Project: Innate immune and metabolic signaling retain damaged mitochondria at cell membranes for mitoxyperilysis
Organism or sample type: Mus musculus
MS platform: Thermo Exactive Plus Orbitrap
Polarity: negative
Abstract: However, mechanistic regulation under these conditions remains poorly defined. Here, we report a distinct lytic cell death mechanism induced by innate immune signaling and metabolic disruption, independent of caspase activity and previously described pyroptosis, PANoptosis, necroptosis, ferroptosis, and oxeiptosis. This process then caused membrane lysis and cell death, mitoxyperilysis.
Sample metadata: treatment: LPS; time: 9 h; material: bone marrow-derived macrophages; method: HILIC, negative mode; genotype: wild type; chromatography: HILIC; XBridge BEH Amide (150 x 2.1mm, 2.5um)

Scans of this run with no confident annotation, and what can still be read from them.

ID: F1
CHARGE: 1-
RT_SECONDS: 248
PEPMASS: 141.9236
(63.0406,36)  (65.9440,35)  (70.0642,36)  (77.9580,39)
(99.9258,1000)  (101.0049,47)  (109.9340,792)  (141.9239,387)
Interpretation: Reads as inorganic or metal-containing ion.

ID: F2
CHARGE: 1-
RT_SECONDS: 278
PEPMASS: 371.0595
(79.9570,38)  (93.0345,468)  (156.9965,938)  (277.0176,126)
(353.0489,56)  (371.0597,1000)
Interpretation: [M-H]- of C19H16O6S; best candidate, uncertain: 2-[hydroxy-bis(4-hydroxyphenyl)methyl]benzenesulfonic acid, O=S(=O)(O)c1ccccc1C(O)(c1ccc(O)cc1)c1ccc(O)cc1.
Assigned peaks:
- 371.0597 C19H15O6S- (precursor)
- 353.0489 C19H13O5S- (H2O lost)
- 277.0176 C13H9O5S- (C6H6O lost)
- 156.9965 C6H5O3S-
- 93.0345 C6H5O-
Chance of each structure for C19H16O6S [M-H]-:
- 2-[hydroxy-bis(4-hydroxyphenyl)methyl]benzenesulfonic acid, O=S(=O)(O)c1ccccc1C(O)(c1ccc(O)cc1)c1ccc(O)cc1: 0.59
- not listed: 0.41

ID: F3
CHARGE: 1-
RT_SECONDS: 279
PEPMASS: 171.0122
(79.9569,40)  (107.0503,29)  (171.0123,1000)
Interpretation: Likely p-Toluenesulfonic acid, Cc1ccc(S(=O)(=O)O)cc1 (C7H8O3S, [M-H]-).
Assigned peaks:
- 171.0123 C7H7O3S- (precursor)
- 107.0503 C7H7O- (O2S lost)
Chance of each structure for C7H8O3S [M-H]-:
- p-Toluenesulfonic acid, Cc1ccc(S(=O)(=O)O)cc1: 0.88
- 2-Methylbenzenesulfonic acid, Cc1ccccc1S(=O)(=O)O: 0.05
- not listed: 0.07

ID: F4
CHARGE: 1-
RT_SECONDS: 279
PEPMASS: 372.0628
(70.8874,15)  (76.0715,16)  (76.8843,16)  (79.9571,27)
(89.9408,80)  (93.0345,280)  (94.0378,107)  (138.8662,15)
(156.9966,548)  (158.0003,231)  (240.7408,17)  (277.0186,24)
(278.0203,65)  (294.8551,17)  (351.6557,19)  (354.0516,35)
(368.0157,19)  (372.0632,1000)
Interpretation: [M-H]- of C19H16O6S; best candidate, uncertain: 2-[hydroxy-bis(4-hydroxyphenyl)methyl]benzenesulfonic acid, O=S(=O)(O)c1ccccc1C(O)(c1ccc(O)cc1)c1ccc(O)cc1. What was isolated is the M+1 isotope of that ion.

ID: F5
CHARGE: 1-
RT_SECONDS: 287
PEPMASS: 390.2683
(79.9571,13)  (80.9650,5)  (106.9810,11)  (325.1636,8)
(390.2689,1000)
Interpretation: [M-H]- of C20H41NO4S; a weak lead is Tau-C18:0, CCCCCCCCCCCCCCCCCC(=O)NCCS(=O)(=O)O or something close to it.
Assigned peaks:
- 390.2689 C20H40NO4S- (precursor)
- 106.9810 C2H3O3S-
- 80.9650 HO3S-
Chance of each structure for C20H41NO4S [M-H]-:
- Tau-C18:0, CCCCCCCCCCCCCCCCCC(=O)NCCS(=O)(=O)O: 0.67
- 2-[heptadecanoyl(methyl)amino]ethanesulfonic acid, CCCCCCCCCCCCCCCCC(=O)N(C)CCS(=O)(=O)O: 0.08
- 1-amino-3-oxoicosane-2-sulfonic acid, CCCCCCCCCCCCCCCCCC(=O)C(CN)S(=O)(=O)O: 0.04
- not listed: 0.21

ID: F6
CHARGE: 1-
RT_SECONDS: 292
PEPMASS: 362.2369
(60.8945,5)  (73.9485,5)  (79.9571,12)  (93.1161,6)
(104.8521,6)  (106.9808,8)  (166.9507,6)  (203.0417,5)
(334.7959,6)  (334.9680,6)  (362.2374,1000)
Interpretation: [M-H]- of C18H37NO4S; a weak lead is Tau-C16:0, CCCCCCCCCCCCCCCC(=O)NCCS(=O)(=O)O or something close to it.

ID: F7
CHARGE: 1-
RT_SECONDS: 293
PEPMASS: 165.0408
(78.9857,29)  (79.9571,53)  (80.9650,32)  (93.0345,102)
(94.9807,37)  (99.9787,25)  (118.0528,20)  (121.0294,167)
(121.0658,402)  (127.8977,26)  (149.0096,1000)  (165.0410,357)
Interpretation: No formula scored well. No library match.

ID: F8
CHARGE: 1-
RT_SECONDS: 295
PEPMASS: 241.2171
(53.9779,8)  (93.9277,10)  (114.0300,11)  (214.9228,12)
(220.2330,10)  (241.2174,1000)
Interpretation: Best ion formula, uncertain: C15H29O2-.

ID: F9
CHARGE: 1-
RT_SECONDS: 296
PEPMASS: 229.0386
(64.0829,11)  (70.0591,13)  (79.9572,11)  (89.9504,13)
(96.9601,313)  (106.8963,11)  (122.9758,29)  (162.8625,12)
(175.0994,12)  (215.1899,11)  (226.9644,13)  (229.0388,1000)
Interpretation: Likely formula C6H14O7S ([M-H]-, ion C6H13O7S-). A better scan would help confirm this.
Assigned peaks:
- 229.0388 C6H13O7S- (precursor)
- 122.9758 C2H3O4S-
- 96.9601 HO4S-

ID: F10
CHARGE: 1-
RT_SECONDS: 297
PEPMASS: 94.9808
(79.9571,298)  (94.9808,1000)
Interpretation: [M-H]- of CH4O3S; best candidate, uncertain: Methanesulfonic acid, CS(=O)(=O)O.
Chance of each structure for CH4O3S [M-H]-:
- Methanesulfonic acid, CS(=O)(=O)O: 0.60
- not listed: 0.40

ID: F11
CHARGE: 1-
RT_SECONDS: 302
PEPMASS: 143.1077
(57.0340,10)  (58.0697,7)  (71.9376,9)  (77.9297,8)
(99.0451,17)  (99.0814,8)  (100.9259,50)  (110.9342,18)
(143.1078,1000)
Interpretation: The ion is C8H15O2-.

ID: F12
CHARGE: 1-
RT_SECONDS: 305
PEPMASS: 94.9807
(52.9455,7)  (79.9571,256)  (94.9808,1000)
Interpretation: [M-H]- of CH4O3S; best candidate, uncertain: Methanesulfonic acid, CS(=O)(=O)O. Likely class: Organic sulfonic acids and derivatives. A better scan would help confirm this.
Chance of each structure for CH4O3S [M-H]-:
- Methanesulfonic acid, CS(=O)(=O)O: 0.54
- not listed: 0.46

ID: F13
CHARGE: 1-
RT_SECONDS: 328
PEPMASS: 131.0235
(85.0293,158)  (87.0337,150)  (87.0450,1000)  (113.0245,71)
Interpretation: Fragments with one fitting formula: 85.0293 C4H5O2-. No formula scored well. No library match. The spectrum may be mixed.

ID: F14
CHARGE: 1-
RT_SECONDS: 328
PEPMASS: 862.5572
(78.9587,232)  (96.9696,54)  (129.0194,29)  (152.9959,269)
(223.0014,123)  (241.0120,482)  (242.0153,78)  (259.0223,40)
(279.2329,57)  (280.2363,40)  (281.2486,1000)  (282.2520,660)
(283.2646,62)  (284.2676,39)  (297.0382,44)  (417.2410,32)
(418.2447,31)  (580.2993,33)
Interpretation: Probably PI 36:2, C45H83O13P, as [M-H]-. What was isolated is the M+1 isotope of that ion.

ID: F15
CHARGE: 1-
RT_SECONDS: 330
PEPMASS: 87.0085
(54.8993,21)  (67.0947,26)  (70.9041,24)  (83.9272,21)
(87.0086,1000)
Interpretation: Reads as inorganic or metal-containing ion. The spectrum may be mixed.

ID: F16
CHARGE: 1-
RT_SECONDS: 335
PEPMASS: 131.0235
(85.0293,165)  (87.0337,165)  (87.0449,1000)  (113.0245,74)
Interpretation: Fragments with one fitting formula: 85.0293 C4H5O2-. No formula scored well. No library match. The spectrum may be mixed.

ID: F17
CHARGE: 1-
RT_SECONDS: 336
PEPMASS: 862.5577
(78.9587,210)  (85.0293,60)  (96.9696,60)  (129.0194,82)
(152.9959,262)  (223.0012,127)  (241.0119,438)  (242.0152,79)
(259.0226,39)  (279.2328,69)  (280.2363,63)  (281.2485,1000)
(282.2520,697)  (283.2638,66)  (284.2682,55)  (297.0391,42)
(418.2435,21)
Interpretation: Fragments with one fitting formula: 129.0194 C5H5O4-, 85.0293 C4H5O2-. No formula scored well. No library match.

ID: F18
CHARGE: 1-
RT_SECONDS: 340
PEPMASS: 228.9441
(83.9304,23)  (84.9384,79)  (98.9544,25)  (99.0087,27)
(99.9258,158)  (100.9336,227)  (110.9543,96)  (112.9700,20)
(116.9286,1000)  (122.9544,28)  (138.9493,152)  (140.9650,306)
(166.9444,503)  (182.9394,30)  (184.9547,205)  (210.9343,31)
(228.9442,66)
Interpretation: Reads as inorganic or metal-containing ion.

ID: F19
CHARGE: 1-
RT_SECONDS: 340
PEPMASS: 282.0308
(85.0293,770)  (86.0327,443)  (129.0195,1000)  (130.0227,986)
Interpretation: Fragments with one fitting formula: 129.0195 C5H5O4-. No formula scored well. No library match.

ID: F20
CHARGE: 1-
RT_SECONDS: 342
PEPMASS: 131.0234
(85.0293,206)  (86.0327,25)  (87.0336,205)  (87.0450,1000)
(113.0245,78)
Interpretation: Fragments with one fitting formula: 85.0293 C4H5O2-. No formula scored well. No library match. The spectrum may be mixed.

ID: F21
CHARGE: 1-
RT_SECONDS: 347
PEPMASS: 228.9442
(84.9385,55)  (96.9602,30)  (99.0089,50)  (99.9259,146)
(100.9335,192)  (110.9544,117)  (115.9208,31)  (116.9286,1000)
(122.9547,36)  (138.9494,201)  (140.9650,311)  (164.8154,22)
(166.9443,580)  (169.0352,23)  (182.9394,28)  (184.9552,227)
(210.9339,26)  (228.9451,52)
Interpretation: Reads as inorganic or metal-containing ion.

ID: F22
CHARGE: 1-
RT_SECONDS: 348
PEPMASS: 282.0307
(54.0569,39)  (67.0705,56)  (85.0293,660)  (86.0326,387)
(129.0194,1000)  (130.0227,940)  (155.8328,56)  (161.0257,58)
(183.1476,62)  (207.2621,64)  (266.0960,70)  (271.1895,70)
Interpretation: Fragments with one fitting formula: 129.0194 C5H5O4-. No formula scored well. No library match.

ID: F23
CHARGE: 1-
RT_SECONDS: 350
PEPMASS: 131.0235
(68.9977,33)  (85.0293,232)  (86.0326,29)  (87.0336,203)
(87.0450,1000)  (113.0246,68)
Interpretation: Fragments with one fitting formula: 85.0293 C4H5O2-. No formula scored well. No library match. The spectrum may be mixed.

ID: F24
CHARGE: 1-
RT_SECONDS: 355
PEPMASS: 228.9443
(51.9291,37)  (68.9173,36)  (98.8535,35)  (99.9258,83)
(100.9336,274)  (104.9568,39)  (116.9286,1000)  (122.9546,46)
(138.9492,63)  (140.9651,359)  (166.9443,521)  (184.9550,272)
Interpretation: Reads as inorganic or metal-containing ion.

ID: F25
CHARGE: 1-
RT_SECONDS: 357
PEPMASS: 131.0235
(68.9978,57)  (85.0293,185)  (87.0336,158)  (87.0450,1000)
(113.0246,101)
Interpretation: Fragments with one fitting formula: 85.0293 C4H5O2-. No formula scored well. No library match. The spectrum may be mixed.
